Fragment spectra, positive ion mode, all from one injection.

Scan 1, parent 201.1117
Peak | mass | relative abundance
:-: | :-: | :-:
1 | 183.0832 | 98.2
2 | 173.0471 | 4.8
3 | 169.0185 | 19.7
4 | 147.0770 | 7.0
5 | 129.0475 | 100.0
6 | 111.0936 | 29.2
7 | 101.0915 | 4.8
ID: Tentative composition C10H17O4+. A better scan would help confirm this. Some main peaks are unassigned, so the spectrum may be mixed. Elutes at 0.4 min.

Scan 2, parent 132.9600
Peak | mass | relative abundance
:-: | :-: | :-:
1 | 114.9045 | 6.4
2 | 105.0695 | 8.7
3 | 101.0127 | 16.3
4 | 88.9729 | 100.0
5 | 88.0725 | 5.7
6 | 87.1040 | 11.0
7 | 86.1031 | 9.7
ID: Likely inorganic or metal-containing ion. A better scan would help confirm this. Elutes at 0.3 min.

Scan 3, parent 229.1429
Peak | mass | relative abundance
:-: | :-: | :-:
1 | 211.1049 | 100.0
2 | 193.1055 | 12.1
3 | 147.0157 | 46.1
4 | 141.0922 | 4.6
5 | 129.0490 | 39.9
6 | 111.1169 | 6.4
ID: Tentative composition C12H21O4+. A better scan would help confirm this. Some main peaks are unassigned, so the spectrum may be mixed. Elutes at 0.3 min.

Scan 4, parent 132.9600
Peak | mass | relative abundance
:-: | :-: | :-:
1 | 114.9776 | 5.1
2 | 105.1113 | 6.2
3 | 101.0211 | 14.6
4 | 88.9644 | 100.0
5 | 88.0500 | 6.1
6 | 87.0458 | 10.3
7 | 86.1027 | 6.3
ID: Likely inorganic or metal-containing ion. A better scan would help confirm this. Elutes at 0.4 min.

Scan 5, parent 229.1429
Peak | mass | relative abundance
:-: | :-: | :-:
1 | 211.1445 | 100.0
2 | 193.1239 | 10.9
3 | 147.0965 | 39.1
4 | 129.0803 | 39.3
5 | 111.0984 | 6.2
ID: Tentative composition C12H21O4+. A better scan would help confirm this. Some main peaks are unassigned, so the spectrum may be mixed. Elutes at 0.4 min.

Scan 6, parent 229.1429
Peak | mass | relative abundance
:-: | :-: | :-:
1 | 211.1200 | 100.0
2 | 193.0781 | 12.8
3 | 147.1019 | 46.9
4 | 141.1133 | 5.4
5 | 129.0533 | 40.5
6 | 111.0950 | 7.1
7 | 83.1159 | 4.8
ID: Tentative composition C12H21O4+. A better scan would help confirm this. Some main peaks are unassigned, so the spectrum may be mixed. Elutes at 0.3 min.

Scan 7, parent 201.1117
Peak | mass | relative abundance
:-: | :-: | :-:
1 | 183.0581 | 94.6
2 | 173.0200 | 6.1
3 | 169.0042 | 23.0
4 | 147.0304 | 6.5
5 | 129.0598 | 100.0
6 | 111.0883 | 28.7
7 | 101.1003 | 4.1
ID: Tentative composition C10H17O4+. A better scan would help confirm this. Some main peaks are unassigned, so the spectrum may be mixed. Elutes at 0.3 min.

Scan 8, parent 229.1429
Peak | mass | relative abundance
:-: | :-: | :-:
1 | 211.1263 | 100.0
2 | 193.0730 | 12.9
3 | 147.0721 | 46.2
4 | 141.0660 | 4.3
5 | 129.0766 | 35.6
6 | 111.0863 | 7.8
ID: Tentative composition C12H21O4+. A better scan would help confirm this. Some main peaks are unassigned, so the spectrum may be mixed. Elutes at 0.3 min.

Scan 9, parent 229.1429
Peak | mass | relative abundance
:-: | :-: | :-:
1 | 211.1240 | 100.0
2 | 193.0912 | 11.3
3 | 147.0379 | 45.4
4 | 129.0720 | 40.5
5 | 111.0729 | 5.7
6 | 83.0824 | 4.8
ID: The ion is C12H21O4+. A better scan would help confirm this. Some main peaks are unassigned, so the spectrum may be mixed. Elutes at 0.4 min.

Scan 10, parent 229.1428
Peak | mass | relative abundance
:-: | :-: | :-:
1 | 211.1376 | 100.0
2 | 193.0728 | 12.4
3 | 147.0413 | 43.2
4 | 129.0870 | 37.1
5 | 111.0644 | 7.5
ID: The ion is C12H21O4+. A better scan would help confirm this. Some main peaks are unassigned, so the spectrum may be mixed. Elutes at 0.4 min.

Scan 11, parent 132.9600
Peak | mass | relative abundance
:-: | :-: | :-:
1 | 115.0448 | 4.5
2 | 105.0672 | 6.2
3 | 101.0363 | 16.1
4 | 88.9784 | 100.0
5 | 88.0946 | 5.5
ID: Likely inorganic or metal-containing ion. A better scan would help confirm this. Elutes at 0.3 min.

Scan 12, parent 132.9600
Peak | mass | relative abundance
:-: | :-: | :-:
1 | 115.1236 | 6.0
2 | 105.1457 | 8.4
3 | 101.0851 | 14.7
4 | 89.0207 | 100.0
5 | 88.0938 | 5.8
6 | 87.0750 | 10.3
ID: Likely inorganic or metal-containing ion. A better scan would help confirm this. Elutes at 0.3 min.

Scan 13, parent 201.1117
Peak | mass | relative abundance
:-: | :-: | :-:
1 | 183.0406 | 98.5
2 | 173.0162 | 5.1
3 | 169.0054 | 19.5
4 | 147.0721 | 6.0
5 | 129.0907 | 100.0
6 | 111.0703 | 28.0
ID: Tentative composition C10H17O4+. A better scan would help confirm this. Some main peaks are unassigned, so the spectrum may be mixed. Elutes at 0.3 min.

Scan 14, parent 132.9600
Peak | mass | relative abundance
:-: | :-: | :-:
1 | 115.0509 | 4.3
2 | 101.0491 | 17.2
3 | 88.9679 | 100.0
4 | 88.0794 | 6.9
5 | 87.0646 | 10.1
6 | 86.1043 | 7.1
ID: Likely inorganic or metal-containing ion. A better scan would help confirm this. Elutes at 0.4 min.

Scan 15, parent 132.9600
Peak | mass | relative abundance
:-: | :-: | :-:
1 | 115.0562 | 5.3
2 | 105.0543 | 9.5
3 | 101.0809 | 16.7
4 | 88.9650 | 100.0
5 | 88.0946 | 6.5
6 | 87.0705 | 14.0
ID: Likely inorganic or metal-containing ion. Elutes at 0.3 min.

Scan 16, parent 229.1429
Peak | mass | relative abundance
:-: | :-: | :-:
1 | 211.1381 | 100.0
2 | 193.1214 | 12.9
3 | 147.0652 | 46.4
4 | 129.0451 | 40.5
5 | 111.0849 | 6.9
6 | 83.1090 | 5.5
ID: Tentative composition C12H21O4+. A better scan would help confirm this. Some main peaks are unassigned, so the spectrum may be mixed. Elutes at 0.3 min.

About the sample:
Species: Homo sapiens
MS platform: LTQ Orbitrap Velos (Thermo Scientific)
Study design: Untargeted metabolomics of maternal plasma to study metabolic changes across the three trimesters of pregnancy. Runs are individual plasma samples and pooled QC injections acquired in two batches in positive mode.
Material: maternal plasma
Study: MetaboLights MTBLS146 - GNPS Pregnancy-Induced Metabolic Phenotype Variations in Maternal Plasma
